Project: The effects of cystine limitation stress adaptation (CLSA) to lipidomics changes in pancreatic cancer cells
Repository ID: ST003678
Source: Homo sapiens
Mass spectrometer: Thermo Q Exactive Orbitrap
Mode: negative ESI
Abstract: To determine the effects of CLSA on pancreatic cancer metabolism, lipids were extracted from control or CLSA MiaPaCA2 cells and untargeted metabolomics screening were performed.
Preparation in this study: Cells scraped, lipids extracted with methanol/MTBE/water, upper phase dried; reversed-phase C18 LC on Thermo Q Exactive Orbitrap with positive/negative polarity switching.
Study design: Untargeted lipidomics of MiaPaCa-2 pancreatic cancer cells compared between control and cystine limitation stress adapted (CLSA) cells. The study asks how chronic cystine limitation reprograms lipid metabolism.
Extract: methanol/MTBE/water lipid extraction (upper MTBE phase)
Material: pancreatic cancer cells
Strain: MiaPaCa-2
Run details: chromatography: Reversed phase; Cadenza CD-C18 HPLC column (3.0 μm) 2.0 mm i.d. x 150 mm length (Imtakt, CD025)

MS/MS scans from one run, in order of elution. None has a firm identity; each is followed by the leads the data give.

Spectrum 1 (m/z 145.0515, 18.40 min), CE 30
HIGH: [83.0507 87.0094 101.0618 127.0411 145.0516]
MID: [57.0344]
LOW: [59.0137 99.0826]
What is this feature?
Tentative composition C6H9O4-. Estimated probability 0.90.
Fragment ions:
  m/z 145.0516 precursor
  m/z 127.0411 C6H7O3- (H2O lost)
  m/z 101.0618 C5H9O2- (CO2 lost)
  m/z 87.0094 C3H3O3- (C3H6O lost)
  m/z 83.0507 C5H7O- (CH2O3 lost)
  m/z 59.0137 C2H3O2- (C4H6O2 lost)
  m/z 57.0344 C3H5O- (C3H4O3 lost)

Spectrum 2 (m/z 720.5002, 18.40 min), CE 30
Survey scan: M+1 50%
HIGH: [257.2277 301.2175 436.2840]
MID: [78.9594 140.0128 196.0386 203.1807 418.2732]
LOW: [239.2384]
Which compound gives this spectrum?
Tentatively the lipid PE O-36:6 (C41H72NO7P, [M-H]-). Estimated probability 0.52.
Fragment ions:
  m/z 436.2840 C21H43NO6P-
  m/z 418.2732 C21H41NO5P-
  m/z 301.2175 C20H29O2-
  m/z 257.2277 C19H29-
  m/z 239.2384 C16H31O-
  m/z 203.1807 C15H23-
  m/z 196.0386 C5H11NO5P-
  m/z 140.0128 C2H7NO4P-
  m/z 78.9594 O3P-

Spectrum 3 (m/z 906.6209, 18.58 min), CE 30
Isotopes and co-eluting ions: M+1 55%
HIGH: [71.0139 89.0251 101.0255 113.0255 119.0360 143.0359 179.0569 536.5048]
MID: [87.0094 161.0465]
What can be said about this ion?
Fragments with one fitting formula: 89.0251 C3H5O3-, 87.0094 C3H3O3-, 71.0139 C3H3O2-. Possible markers: 89.0251 (lactate).

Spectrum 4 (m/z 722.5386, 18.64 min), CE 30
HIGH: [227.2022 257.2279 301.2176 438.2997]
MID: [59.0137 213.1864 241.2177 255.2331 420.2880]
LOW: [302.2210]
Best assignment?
Formula candidates: C45H72NO6- (86% of fragment height). Fragments with one fitting formula: 59.0137 C2H3O2-. The spectrum may be mixed.

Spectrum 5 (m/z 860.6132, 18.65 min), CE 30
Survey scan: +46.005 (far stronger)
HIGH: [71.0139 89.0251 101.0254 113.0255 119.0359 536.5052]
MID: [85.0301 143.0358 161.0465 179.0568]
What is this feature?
Likely formula C46H87NO13 ([M-H]-, ion C46H86NO13-). Likely class: Sphingolipids. Estimated probability 0.86.
Fragment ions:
  m/z 536.5052 C34H66NO3-
  m/z 179.0568 C6H11O6-
  m/z 161.0465 C6H9O5-
  m/z 143.0358 C6H7O4-
  m/z 119.0359 C4H7O4-
  m/z 113.0255 C5H5O3-
  m/z 101.0254 C4H5O3-
  m/z 89.0251 C3H5O3-
  m/z 85.0301 C4H5O2-
  m/z 71.0139 C3H3O2-

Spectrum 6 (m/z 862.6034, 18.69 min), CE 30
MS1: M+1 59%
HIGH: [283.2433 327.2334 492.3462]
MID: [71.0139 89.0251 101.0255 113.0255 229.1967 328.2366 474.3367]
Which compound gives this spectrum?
Fragments with one fitting formula: 89.0251 C3H5O3-, 71.0139 C3H3O2-.

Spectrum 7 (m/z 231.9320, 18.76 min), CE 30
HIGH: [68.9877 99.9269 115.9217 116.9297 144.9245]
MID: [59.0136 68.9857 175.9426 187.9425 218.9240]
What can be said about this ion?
Likely inorganic or metal-containing ion. Estimated probability 0.80.

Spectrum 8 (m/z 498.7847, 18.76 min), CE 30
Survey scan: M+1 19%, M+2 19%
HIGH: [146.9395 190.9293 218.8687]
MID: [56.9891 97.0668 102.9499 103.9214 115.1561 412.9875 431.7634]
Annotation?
Likely inorganic or metal-containing ion. Estimated probability 0.65.

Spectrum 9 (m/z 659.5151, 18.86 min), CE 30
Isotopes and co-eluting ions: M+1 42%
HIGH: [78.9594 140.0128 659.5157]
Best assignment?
Probably PE-Cer 34:1;O2, C36H73N2O6P, as [M-H]-. This scan alone may not settle the call. Estimated probability 0.74.
Fragment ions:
  m/z 659.5157 precursor
  m/z 140.0128 C2H7NO4P-
  m/z 78.9594 O3P-

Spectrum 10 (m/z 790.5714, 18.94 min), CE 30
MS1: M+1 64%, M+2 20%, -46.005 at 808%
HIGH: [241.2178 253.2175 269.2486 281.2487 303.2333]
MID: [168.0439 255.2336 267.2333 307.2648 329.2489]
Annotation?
Tentative composition C42H80NO12-. This ion alone may not settle the call. Estimated probability 0.63.
Fragment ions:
  m/z 329.2489 C22H33O2-
  m/z 307.2648 C20H35O2-
  m/z 303.2333 C20H31O2-
  m/z 281.2487 C18H33O2-
  m/z 269.2486 C17H33O2-
  m/z 267.2333 C17H31O2-
  m/z 255.2336 C16H31O2-
  m/z 253.2175 C16H29O2-
  m/z 241.2178 C15H29O2-

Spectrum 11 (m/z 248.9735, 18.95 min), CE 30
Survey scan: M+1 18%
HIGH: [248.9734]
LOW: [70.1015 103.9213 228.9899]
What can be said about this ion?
Likely inorganic or metal-containing ion. This scan alone may not settle the call. Estimated probability 0.78.

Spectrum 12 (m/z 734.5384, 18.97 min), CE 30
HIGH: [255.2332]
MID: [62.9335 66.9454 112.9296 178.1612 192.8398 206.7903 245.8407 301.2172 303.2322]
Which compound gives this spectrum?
Formula candidates: C46H72NO6- (38% of fragment height).

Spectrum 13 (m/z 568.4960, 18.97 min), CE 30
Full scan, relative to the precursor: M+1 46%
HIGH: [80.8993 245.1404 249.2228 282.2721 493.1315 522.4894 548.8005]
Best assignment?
Tentative composition C34H66NO5-. Much of the strong signal is not assigned to this ion.

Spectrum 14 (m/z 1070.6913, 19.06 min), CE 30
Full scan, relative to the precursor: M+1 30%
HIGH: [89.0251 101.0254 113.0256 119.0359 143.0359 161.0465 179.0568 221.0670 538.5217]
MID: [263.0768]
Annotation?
Likely formula C52H99NO18 ([M+HCOO]-, ion C53H100NO20-). Likely class: Sphingolipids. Estimated probability 0.92.
Possible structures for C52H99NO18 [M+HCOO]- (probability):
  0.15 Gb3Cer d18:0/16:0, CCCCCCCCCCCCCCCC(=O)NC(COC1OC(CO)C(OC2OC(CO)C(OC3OC(CO)C(O)C(O)C3O)C(O)C2O)C(O)C1O)C(O)CCCCCCCCCCCCCCC
  0.04 CCCCCCCCCCCCCCCCCCCC(=O)NC(COC1OC(CO)C(OC2OC(CO)C(OC3OC(CO)C(O)C(O)C3O)C(O)C2O)C(O)C1O)C(O)CCCCCCCCCCC
  0.04 iGb3Cer d18:0/16:0, CCCCCCCCCCCCCCCC(=O)NC(COC1OC(CO)C(OC2OC(CO)C(O)C(OC3OC(CO)C(O)C(O)C3O)C2O)C(O)C1O)C(O)CCCCCCCCCCCCCCC
  0.77 something else
Fragment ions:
  m/z 263.0768 C10H15O8-
  m/z 221.0670 C8H13O7-
  m/z 179.0568 C6H11O6-
  m/z 161.0465 C6H9O5-
  m/z 143.0359 C6H7O4-
  m/z 119.0359 C4H7O4-
  m/z 101.0254 C4H5O3-
  m/z 89.0251 C3H5O3-

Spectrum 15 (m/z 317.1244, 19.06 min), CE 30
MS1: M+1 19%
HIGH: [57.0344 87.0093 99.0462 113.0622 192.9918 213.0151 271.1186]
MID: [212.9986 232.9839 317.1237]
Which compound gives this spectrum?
Tentative composition C14H21O8-. The call may need more than this one scan. Estimated probability 0.84.
Fragment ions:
  m/z 317.1237 precursor
  m/z 271.1186 C13H19O6- (CH2O2 lost)
  m/z 99.0462 C5H7O2-
  m/z 87.0093 C3H3O3-
  m/z 57.0344 C3H5O-

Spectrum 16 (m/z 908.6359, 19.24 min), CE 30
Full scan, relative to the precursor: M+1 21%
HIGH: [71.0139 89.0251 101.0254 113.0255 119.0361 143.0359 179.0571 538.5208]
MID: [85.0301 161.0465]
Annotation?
Fragments with one fitting formula: 89.0251 C3H5O3-, 85.0301 C4H5O2-, 71.0139 C3H3O2-. Possible markers: 89.0251 (lactate).

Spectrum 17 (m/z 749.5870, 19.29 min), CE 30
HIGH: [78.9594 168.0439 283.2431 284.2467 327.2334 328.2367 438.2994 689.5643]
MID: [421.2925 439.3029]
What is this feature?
Tentative composition C52H77O3-. The call may need more than this one scan. Much of the strong signal is not assigned to this ion. The spectrum may be mixed.

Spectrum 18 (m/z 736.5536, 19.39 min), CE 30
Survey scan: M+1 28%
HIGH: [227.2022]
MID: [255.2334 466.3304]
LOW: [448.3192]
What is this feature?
Tentatively the lipid PC O-30:0 (C38H78NO7P, [M+HCOO]-). This scan alone may not settle the call. Estimated probability 0.56.
Fragment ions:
  m/z 466.3304 C23H49NO6P-
  m/z 255.2334 C16H31O2-
  m/z 227.2022 C14H27O2-

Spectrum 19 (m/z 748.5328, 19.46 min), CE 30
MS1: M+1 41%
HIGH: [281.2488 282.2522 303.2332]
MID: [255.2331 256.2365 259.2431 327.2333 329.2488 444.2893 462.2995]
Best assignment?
Probably PE O-38:6, C43H76NO7P, as [M-H]-. Estimated probability 0.86.
Fragment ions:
  m/z 462.2995 C23H45NO6P-
  m/z 444.2893 C23H43NO5P-
  m/z 329.2488 C22H33O2-
  m/z 327.2333 C22H31O2-
  m/z 303.2332 C20H31O2-
  m/z 281.2488 C18H33O2-
  m/z 259.2431 C19H31-
  m/z 255.2331 C16H31O2-

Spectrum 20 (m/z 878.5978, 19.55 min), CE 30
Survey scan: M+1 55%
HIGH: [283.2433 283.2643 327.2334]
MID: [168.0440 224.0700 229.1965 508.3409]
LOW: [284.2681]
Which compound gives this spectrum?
Tentatively the lipid PC 40:6 (C48H84NO8P, [M+HCOO]-). Estimated probability 0.56.
Fragment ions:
  m/z 508.3409 C25H51NO7P-
  m/z 327.2334 C22H31O2-
  m/z 283.2643 C18H35O2-
  m/z 283.2433 C21H31-
  m/z 229.1965 C17H25-
  m/z 224.0700 C7H15NO5P-
  m/z 168.0440 C4H11NO4P-

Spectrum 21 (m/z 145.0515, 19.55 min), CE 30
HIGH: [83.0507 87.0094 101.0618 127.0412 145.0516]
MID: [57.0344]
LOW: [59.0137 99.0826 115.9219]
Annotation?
Tentative composition C6H9O4-. Estimated probability 0.90.
Fragment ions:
  m/z 145.0516 precursor
  m/z 127.0412 C6H7O3- (H2O lost)
  m/z 101.0618 C5H9O2- (CO2 lost)
  m/z 87.0094 C3H3O3- (C3H6O lost)
  m/z 83.0507 C5H7O- (CH2O3 lost)
  m/z 59.0137 C2H3O2- (C4H6O2 lost)
  m/z 57.0344 C3H5O- (C3H4O3 lost)

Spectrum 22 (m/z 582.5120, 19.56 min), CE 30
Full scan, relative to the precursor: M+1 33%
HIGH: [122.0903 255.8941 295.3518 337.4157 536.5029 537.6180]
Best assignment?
Tentative composition C35H68NO5-. Much of the strong signal is not assigned to this ion.

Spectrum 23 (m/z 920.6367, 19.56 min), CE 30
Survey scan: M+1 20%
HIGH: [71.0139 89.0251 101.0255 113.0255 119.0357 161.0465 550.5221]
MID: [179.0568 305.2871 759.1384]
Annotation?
Fragments with one fitting formula: 89.0251 C3H5O3-, 71.0139 C3H3O2-. Possible markers: 89.0251 (lactate).

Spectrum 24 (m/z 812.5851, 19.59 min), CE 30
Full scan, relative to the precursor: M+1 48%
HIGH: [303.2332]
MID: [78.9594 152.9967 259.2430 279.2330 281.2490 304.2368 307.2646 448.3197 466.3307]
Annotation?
Tentatively the lipid PC O-36:4 (C44H82NO7P, [M+HCOO]-). Estimated probability 0.61.
Fragment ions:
  m/z 466.3307 C23H49NO6P-
  m/z 448.3197 C23H47NO5P-
  m/z 307.2646 C20H35O2-
  m/z 303.2332 C20H31O2-
  m/z 281.2490 C18H33O2-
  m/z 279.2330 C18H31O2-
  m/z 259.2430 C19H31-
  m/z 152.9967 C3H6O5P-
  m/z 78.9594 O3P-

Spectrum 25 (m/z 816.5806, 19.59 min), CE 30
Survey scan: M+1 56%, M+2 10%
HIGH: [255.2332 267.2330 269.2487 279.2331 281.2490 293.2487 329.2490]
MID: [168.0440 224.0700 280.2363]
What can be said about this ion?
Tentative composition C44H83NO10P-.
Fragment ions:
  m/z 329.2490 C22H33O2-
  m/z 293.2487 C19H33O2-
  m/z 281.2490 C18H33O2-
  m/z 279.2331 C18H31O2-
  m/z 269.2487 C17H33O2-
  m/z 267.2330 C17H31O2-
  m/z 255.2332 C16H31O2-
  m/z 224.0700 C7H15NO5P-
  m/z 168.0440 C4H11NO4P-

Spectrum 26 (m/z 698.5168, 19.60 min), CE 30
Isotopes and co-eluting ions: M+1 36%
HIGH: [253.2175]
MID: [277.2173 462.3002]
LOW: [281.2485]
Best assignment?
Probably PE O-34:3, C39H74NO7P, as [M-H]-. This scan alone may not settle the call. Estimated probability 0.88.
Fragment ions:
  m/z 462.3002 C23H45NO6P-
  m/z 281.2485 C18H33O2-
  m/z 277.2173 C18H29O2-
  m/z 253.2175 C16H29O2-

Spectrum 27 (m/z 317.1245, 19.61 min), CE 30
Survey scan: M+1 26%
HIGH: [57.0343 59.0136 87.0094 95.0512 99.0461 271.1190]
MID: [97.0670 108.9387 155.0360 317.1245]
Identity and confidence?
Tentative composition C14H21O8-. The call may need more than this one scan. Estimated probability 0.80.
Fragment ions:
  m/z 317.1245 precursor
  m/z 271.1190 C13H19O6- (CH2O2 lost)
  m/z 155.0360 C7H7O4- (C7H14O4 lost)
  m/z 99.0461 C5H7O2-
  m/z 95.0512 C6H7O-
  m/z 87.0094 C3H3O3-
  m/z 59.0136 C2H3O2-
  m/z 57.0343 C3H5O-

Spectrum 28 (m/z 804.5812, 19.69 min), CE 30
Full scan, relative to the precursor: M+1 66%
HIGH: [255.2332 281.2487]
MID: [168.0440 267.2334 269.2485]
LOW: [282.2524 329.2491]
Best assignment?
Probably PC 34:1, C42H82NO8P, as [M+HCOO]-. Estimated probability 0.88.
Fragment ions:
  m/z 281.2487 C18H33O2-
  m/z 269.2485 C17H33O2-
  m/z 267.2334 C17H31O2-
  m/z 255.2332 C16H31O2-
  m/z 168.0440 C4H11NO4P-

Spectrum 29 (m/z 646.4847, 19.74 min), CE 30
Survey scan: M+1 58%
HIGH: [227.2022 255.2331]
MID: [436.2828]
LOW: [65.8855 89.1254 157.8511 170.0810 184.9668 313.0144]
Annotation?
Probably PE O-30:1, C35H70NO7P, as [M-H]-. Estimated probability 0.86.
Fragment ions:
  m/z 436.2828 C21H43NO6P-
  m/z 255.2331 C16H31O2-
  m/z 227.2022 C14H27O2-

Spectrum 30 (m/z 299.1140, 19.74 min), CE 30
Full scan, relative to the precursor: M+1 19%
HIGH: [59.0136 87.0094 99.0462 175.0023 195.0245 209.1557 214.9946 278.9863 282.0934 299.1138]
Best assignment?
Tentative composition C14H19O7-.

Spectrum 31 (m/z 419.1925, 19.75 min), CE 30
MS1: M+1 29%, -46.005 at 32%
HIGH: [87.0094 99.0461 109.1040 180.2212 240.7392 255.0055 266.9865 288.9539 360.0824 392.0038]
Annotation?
Tentative composition C19H31O10-. Much of the strong signal is not assigned to this ion.

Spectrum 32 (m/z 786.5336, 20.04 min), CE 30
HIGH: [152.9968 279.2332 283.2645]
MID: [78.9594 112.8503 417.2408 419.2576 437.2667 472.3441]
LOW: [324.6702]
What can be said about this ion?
Tentatively the lipid PS 36:2 (C42H78NO10P, [M-H]-). Estimated probability 0.50.
Fragment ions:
  m/z 472.3441 C29H46NO4-
  m/z 437.2667 C21H42O7P-
  m/z 417.2408 C21H38O6P-
  m/z 283.2645 C18H35O2-
  m/z 279.2332 C18H31O2-
  m/z 152.9968 C3H6O5P-
  m/z 78.9594 O3P-

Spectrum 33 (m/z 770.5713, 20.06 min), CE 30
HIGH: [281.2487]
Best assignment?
Likely formula C43H82NO8P ([M-H]-, ion C43H81NO8P-). Likely class: Glycerophospholipids. Estimated probability 0.76.
Fragment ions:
  m/z 281.2487 C18H33O2-

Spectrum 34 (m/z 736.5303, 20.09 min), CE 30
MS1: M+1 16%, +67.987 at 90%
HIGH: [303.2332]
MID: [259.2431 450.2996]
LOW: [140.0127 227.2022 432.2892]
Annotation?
Tentative composition C42H75NO7P-.
Fragment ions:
  m/z 450.2996 C22H45NO6P-
  m/z 432.2892 C22H43NO5P-
  m/z 303.2332 C20H31O2-
  m/z 259.2431 C19H31-
